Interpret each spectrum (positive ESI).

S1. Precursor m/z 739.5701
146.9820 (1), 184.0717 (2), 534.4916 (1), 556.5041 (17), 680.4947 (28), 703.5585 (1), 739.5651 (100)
Mass differences fit C3H9N to 680.4947. Ranked ion formulas (unconfirmed): C40H81N2NaO6P+ 0.16. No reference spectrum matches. RT 380 s.

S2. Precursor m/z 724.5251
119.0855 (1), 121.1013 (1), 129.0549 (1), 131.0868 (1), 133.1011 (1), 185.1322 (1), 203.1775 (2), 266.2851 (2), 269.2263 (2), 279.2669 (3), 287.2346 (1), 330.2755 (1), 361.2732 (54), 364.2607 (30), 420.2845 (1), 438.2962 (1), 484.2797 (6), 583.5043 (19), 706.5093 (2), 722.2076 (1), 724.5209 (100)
A weak lead: PE O-36:5, C41H74NO7P, [M+H]+. RT 403 s.
Peak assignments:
724.5209 = C41H75NO7P+ precursor
583.5043 = C39H67O3+
484.2797 = C25H43NO6P+
361.2732 = C23H37O3+
279.2669 = C19H35O+
266.2851 = C18H36N+

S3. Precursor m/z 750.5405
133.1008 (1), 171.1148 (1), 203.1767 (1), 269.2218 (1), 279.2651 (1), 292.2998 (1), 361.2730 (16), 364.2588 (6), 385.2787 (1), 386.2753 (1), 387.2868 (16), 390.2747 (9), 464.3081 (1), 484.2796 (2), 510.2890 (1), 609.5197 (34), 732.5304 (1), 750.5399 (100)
Ion formula C43H77NO7P+; adduct and structure open. Class: Glycerophospholipids. RT 403 s.
Peak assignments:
750.5399 = C43H77NO7P+ precursor
732.5304 = C43H75NO6P+
484.2796 = C25H43NO6P+
390.2747 = C20H41NO4P+
387.2868 = C25H39O3+
364.2588 = C18H39NO4P+
361.2730 = C23H37O3+

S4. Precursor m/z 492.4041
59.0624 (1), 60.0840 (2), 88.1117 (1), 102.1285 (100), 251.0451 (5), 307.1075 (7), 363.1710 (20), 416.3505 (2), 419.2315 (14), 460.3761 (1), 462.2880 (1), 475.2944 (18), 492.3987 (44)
By mass alone: 102.1285 C6H16N+. Ranked ion formulas (unconfirmed): C30H54NO4+ 0.25. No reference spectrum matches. RT 313 s.

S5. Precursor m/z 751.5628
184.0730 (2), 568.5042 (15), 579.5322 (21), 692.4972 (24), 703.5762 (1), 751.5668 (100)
A weak lead: SM 36:2;O2, C41H81N2O6P, [M+Na]+. A better scan would help confirm this. RT 374 s.
Peak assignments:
751.5668 = C41H81N2NaO6P+ precursor
692.4972 = C38H72NNaO6P+

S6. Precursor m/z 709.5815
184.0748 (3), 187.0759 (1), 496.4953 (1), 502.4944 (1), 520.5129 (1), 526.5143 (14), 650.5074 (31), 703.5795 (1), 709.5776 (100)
Mass differences fit C3H9N to 650.5074. Ranked ion formulas (unconfirmed): C38H82N2O7P+ 0.15. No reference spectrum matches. RT 357 s.

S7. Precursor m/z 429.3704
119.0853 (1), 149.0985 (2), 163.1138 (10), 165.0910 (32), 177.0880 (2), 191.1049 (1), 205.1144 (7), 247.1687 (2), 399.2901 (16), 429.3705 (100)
Best ion formula, uncertain: C29H49O2+. This spectrum alone may not be enough to confirm it. RT 454 s.

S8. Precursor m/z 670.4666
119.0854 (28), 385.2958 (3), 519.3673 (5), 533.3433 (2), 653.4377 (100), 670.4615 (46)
Ion C40H64NO7+, likely [M+NH4]+ of C40H60O7; structure open. RT 320 s.
Peak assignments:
670.4615 = C40H64NO7+ precursor
653.4377 = C40H61O7+
519.3673 = C31H51O6+
119.0854 = C9H11+
Chance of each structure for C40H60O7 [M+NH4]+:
CCCCCCCCCCCCCCCCCC(=O)OCC(O)C1OC(c2ccc(C)cc2)OC2COC(c3ccc(C)cc3)OC21, p=0.30
CCCCCCCCCCCCCCCCCC(=O)OCC(O)C1OC(c2ccc(C)c(C)c2)OC2COC(c3ccccc3)OC21 (in silico), p=0.03
CCCCCCCCCCCCCCCC(=O)OCC(O)C1OC(c2ccc(CC)cc2)OC2COC(c3ccc(CC)cc3)OC21 (in silico), p=0.03
not listed, p=0.64

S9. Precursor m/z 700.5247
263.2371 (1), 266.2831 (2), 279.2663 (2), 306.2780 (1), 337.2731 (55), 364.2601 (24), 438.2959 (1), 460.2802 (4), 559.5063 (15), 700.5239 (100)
A weak lead: PE O-34:3, C39H74NO7P, [M+H]+. RT 409 s.
Peak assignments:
700.5239 = C39H75NO7P+ precursor
559.5063 = C37H67O3+
460.2802 = C23H43NO6P+
364.2601 = C18H39NO4P+
337.2731 = C21H37O3+

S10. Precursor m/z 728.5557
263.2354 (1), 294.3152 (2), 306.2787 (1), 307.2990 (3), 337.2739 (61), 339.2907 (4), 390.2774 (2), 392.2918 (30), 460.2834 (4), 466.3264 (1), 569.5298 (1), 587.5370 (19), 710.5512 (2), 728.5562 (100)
A weak lead: PE O-36:3, C41H78NO7P, [M+H]+. RT 443 s.
Peak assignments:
728.5562 = C41H79NO7P+ precursor
587.5370 = C39H71O3+
460.2834 = C23H43NO6P+
339.2907 = C21H39O3+
337.2739 = C21H37O3+
307.2990 = C21H39O+

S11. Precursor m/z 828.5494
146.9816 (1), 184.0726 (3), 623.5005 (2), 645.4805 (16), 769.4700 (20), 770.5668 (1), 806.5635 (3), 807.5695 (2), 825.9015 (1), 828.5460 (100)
Ion formula C46H80NNaO8P+; adduct and structure open. RT 379 s.

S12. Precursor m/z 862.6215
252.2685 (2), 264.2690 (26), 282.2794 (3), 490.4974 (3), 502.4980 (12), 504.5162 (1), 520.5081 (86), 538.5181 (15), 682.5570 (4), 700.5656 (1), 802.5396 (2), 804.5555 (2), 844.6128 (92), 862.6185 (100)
A weak lead: Hex2Cer 34:1;O2, C46H87NO13, [M+H]+. RT 352 s.
Peak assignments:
862.6185 = C46H88NO13+ precursor
844.6128 = C46H86NO12+
682.5570 = C40H76NO7+
538.5181 = C34H68NO3+
520.5081 = C34H66NO2+
502.4980 = C34H64NO+
264.2690 = C18H34N+

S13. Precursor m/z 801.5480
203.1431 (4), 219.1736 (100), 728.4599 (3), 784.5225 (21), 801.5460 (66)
[M+NH4]+ of C48H69N3O6; best candidate, uncertain: Irganox 3114, CC(C)(C)c1cc(Cn2c(=O)n(Cc3cc(C(C)(C)C)c(O)c(C(C)(C)C)c3)c(=O)n(Cc3cc(C(C)(C)C)c(O)c(C(C)(C)C)c3)c2=O)cc(C(C)(C)C)c1O. Class: Benzene and substituted derivatives. RT 336 s.
Peak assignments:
801.5460 = C48H73N4O6+ precursor
784.5225 = C48H70N3O6+
219.1736 = C15H23O+
Chance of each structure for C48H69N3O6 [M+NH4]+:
Irganox 3114, CC(C)(C)c1cc(Cn2c(=O)n(Cc3cc(C(C)(C)C)c(O)c(C(C)(C)C)c3)c(=O)n(Cc3cc(C(C)(C)C)c(O)c(C(C)(C)C)c3)c2=O)cc(C(C)(C)C)c1O, p=0.65
not listed, p=0.35

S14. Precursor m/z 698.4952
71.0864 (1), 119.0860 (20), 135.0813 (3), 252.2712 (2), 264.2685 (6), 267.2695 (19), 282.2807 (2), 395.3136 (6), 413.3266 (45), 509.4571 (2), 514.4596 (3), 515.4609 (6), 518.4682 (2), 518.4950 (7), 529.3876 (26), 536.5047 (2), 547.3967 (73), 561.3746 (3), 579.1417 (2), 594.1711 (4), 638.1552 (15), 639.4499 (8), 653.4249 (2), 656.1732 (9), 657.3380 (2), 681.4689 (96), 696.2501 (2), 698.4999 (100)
Best ion formula, uncertain: C42H68NO7+. RT 353 s.
Peak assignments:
698.4999 = C42H68NO7+ precursor
681.4689 = C42H65O7+
547.3967 = C33H55O6+
529.3876 = C33H53O5+
518.4950 = C34H64NO2+
515.4609 = C38H59+
413.3266 = C24H45O5+
395.3136 = C24H43O4+
267.2695 = C18H35O+
264.2685 = C18H34N+
119.0860 = C9H11+
Chance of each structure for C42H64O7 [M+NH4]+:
CCCCCCCCCCCCCCCCCC(=O)OCC(O)C1OC(c2ccc(C)c(C)c2)OC2COC(c3ccc(C)c(C)c3)OC21, p=0.23
not listed, p=0.77

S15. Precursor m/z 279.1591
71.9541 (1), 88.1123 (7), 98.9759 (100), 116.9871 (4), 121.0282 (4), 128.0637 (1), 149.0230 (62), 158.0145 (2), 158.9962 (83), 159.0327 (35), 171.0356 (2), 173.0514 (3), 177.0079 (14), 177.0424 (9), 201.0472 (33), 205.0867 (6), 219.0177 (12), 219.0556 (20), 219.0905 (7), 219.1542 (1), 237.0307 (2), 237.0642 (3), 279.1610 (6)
Reads as calcium adduct ion (CaC10H27N2O4+). RT 312 s.

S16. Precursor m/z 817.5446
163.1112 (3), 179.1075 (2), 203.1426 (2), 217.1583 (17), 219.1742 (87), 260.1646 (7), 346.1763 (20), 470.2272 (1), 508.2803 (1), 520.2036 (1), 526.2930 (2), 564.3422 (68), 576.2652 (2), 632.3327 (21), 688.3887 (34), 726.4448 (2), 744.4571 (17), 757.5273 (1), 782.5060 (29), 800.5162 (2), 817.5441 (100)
Ion C48H73N4O7+, likely [M+NH4]+ of C48H69N3O7; structure open. Class: Benzene and substituted derivatives. RT 315 s.
Peak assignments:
817.5441 = C48H73N4O7+ precursor
782.5060 = C48H68N3O6+
744.4571 = C44H62N3O7+
632.3327 = C36H46N3O7+
564.3422 = C33H46N3O5+
346.1763 = C18H24N3O4+
260.1646 = C16H22NO2+
219.1742 = C15H23O+
217.1583 = C15H21O+
Chance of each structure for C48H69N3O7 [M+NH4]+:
CC(C)(C)c1cc(Cn2c(=O)n(Cc3cc(C(C)(C)C)c(O)c(C(C)(C)C)c3)c(=O)n(C(O)c3cc(C(C)(C)C)c(O)c(C(C)(C)C)c3)c2=O)cc(C(C)(C)C)c1O (in silico), p=0.12
CC(C)(C)c1cc(Cn2c(=O)n(Cc3cc(C(C)(C)C)c(O)c(C(C)(C)C)c3)c(=O)n(Cc3cc(C(C)(C)C)c(O)c(C(C)(C)CO)c3)c2=O)cc(C(C)(C)C)c1O (in silico), p=0.04
not listed, p=0.84

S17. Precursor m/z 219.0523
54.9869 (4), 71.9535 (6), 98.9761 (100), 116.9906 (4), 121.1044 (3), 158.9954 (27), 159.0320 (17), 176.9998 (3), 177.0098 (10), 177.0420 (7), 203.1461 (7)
Reads as metal adduct ion. RT 321 s.

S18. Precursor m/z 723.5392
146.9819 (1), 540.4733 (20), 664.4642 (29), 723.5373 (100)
A weak lead: SM 34:2;O2, C39H77N2O6P, [M+Na]+. RT 323 s.
Peak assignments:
723.5373 = C39H77N2NaO6P+ precursor
664.4642 = C36H68NNaO6P+

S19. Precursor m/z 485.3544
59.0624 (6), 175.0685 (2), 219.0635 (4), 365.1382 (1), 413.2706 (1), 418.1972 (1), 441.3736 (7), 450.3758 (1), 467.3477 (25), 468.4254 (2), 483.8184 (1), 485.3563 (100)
Mass differences fit H2O to 467.3477. Ranked ion formulas (unconfirmed): C26H49N2O6+ 0.42. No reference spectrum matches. RT 356 s.

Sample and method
Method: positive mode
Run type: pooled QC
Title: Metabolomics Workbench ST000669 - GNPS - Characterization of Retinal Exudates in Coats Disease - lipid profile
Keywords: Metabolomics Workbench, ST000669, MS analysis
